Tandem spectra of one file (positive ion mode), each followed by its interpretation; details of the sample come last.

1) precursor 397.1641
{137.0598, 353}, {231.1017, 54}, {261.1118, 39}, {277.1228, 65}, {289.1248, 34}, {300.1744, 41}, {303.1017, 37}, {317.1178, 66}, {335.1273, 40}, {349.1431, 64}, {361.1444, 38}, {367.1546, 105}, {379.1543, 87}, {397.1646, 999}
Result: Losses from the precursor: H2O to 379.1543, CH2O to 367.1546, 2 H2O to 361.1444. Observed at 10.3 min.

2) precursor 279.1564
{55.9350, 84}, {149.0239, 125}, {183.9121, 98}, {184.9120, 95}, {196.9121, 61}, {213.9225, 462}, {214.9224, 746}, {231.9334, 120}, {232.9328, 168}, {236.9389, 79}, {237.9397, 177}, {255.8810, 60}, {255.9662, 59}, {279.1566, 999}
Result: The ion is C14H24NaO4+. Another ion of the same compound would help confirm this. Some main peaks are unassigned, so the spectrum may be mixed. Observed at 10.3 min.

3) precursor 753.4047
{69.0705, 122} "C5H9+", {85.0290, 115} "C4H5O2+", {109.0651, 78} "C7H9O+", {109.1017, 60} "C8H13+", {115.0757, 114} "C6H11O2+", {121.1014, 68} "C9H13+", {147.1168, 107} "C11H15+", {157.1012, 223} "C12H13+", {159.1169, 100} "C12H15+", {167.1067, 71} "C10H15O2+", {253.1949, 999} "C19H25+", {271.2054, 106}, {447.2377, 262} "C25H35O7+", {591.3527, 306} "C33H51O9+ (C6H10O5 lost)"
Result: C39H61O14+; most likely C39H60O14 as [M+H]+. No structure assigned. Likely class: Steroids and steroid derivatives. Observed at 10.3 min.

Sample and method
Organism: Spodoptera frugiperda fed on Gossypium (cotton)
Mass spectrometer: Q Exactive
Preparation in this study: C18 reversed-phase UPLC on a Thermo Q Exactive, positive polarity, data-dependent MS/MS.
Material: larval faeces
Method: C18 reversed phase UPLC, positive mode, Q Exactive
Study: Massive Cotton pos gutcontent faeces
